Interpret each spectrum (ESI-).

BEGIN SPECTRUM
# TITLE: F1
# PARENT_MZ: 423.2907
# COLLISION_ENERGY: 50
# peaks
(158.0750,2); (159.0821,2)
(173.0972,10) <C12H13O->; (174.0991,1)
(201.1291,3) <C14H17O->; (243.1390,67) <C16H19O2->
(244.1425,13); (423.2899,100) <precursor>
END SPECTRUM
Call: Ion formula probably C28H39O3-.

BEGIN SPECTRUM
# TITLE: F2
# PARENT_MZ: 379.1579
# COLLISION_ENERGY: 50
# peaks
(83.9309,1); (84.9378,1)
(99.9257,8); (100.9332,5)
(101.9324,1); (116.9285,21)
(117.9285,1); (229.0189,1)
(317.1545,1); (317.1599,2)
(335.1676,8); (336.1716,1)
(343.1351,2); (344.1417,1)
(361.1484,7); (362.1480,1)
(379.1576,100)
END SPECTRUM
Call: Likely metal adduct ion.

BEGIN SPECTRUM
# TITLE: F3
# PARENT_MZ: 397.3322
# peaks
(299.2600,100) <C18H35O3->; (300.2631,19)
(301.2639,4)
END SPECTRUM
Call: The ion is C24H45O4-. Likely class: Fatty Acyls.

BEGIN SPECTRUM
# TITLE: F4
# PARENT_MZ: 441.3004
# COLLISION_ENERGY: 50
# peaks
(283.1335,6) <C18H19O3->; (423.2896,100) <C28H39O3->
(424.2919,22); (425.2971,2)
(441.2996,5) <precursor>
END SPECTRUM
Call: C28H41O4-; most likely C28H42O4 as [M-H]-. No structure assigned.

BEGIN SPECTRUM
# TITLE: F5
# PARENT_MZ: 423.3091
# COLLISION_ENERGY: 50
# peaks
(309.3141,8); (355.3208,100) <C22H43O3->
(356.3245,22); (423.3088,20) <precursor>
END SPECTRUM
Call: Ion formula probably C23H44NaO5-. This ion alone may not settle the call.

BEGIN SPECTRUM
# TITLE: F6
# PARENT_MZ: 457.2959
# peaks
(439.2855,100) <C28H39O4->; (440.2880,30)
END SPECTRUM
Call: The ion is C28H41O5-.

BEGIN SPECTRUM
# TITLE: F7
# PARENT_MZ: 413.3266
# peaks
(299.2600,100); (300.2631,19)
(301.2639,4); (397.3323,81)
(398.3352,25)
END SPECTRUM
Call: Ion formula probably C24H45O5-.

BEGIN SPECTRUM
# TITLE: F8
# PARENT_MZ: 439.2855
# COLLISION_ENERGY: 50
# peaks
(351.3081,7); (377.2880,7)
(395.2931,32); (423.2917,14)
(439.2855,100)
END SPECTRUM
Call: C28H39O4-; most likely C28H40O4 as [M-H]-. No structure assigned.

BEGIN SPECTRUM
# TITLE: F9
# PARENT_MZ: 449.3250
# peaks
(381.3373,100) <C24H45O3->; (382.3411,28)
END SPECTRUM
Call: C25H46NaO5-; most likely C24H46O3 as [M-H+HCOONa]-. No structure assigned. This ion alone may not settle the call.

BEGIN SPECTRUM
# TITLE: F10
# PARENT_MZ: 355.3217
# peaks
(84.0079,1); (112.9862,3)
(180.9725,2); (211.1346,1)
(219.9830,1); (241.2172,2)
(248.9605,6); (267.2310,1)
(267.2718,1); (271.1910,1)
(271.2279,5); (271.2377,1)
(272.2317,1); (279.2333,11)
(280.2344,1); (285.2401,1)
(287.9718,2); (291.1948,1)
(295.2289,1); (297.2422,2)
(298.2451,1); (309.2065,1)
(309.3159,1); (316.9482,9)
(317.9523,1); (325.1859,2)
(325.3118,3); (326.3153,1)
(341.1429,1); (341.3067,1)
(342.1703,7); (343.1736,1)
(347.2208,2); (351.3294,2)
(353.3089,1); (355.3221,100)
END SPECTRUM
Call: Ion formula probably C22H43O3-.

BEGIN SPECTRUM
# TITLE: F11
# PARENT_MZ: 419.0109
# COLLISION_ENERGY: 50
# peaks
(79.9589,7); (138.9951,13) <C7H4ClO->
(140.0045,3); (140.9927,6)
(143.0511,13) <C10H7O->; (187.0403,23)
(188.0426,3); (202.9576,62) <C7H4ClO3S->
(203.9651,17) <C7H5ClO3S-•>; (204.9545,13)
(204.9654,5) <C5H2ClN2O5->; (205.9638,7) <C4H2N2O6S-•>
(217.9697,2); (218.9764,11)
(218.9881,2); (219.9763,3)
(220.9631,2); (220.9727,2)
(221.9743,1); (266.9969,2)
(267.0567,6); (268.0620,4) <C15H10NO4->
(311.0508,2); (347.0161,9)
(347.0276,1); (349.0134,2)
(372.9942,4); (375.0242,17)
(376.0227,5); (377.0162,7)
(377.0312,2); (391.0038,5)
(419.0114,100) <precursor>
END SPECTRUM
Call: Ion formula probably C18H12ClN2O6S-. Likely class: Naphthalenes.
Structure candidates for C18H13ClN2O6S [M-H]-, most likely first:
0.20 Cc1cc(S(=O)(=O)O)c(N=Nc2c(O)c(C(=O)O)cc3ccccc23)cc1Cl
0.10 Cc1c(Cl)cc(S(=O)(=O)O)cc1N=Nc1c(O)c(C(=O)O)cc2ccccc12
0.05 Cc1cc(N=Nc2c(O)c(C(=O)O)cc3ccccc23)c(S(=O)(=O)O)cc1Cl
0.04 Cc1cc(S(=O)(=O)O)c(N=Nc2cc(C(=O)O)c(O)c3ccccc23)cc1Cl
0.61 something else

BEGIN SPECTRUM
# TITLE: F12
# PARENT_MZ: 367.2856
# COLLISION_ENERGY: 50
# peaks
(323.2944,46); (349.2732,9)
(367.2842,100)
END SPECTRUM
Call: C22H39O4-; most likely C22H40O4 as [M-H]-. No structure assigned.

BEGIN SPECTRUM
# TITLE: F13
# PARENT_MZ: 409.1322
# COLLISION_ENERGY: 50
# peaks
(297.1495,3); (329.1764,100) <C20H25O4->
(330.1798,25); (331.1888,3)
(342.1716,13); (343.1772,5)
(409.1327,88) <precursor>
END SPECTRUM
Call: Ion formula probably C20H25O7S-.

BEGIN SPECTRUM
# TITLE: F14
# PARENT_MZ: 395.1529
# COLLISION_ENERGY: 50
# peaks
(96.9590,6); (313.1807,4) <C20H25O3->
(315.1964,53) <C20H27O3->; (316.1917,2)
(316.2010,9); (317.2089,2)
(395.1535,100) <precursor>
END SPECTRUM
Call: Ion formula probably C20H27O6S-.

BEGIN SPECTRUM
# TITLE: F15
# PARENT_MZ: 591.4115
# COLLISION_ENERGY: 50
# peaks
(44.9985,31) <CHO2->; (46.0015,5)
(91.0394,12) <C3H7O3->; (397.3319,5) <C24H45O4->
(453.3583,95) <C27H49O5->; (454.3600,20)
(471.3686,100) <C27H51O6->; (472.3698,25)
(545.4025,5)
END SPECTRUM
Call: C31H59O10-; most likely C30H58O8 as [M+HCOO]-. No structure assigned.
Structure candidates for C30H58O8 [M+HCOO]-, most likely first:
0.38 bis(2,3-dihydroxypropyl) tetracosanedioate, O=C(CCCCCCCCCCCCCCCCCCCCCCC(=O)OCC(O)CO)OCC(O)CO
0.62 something else
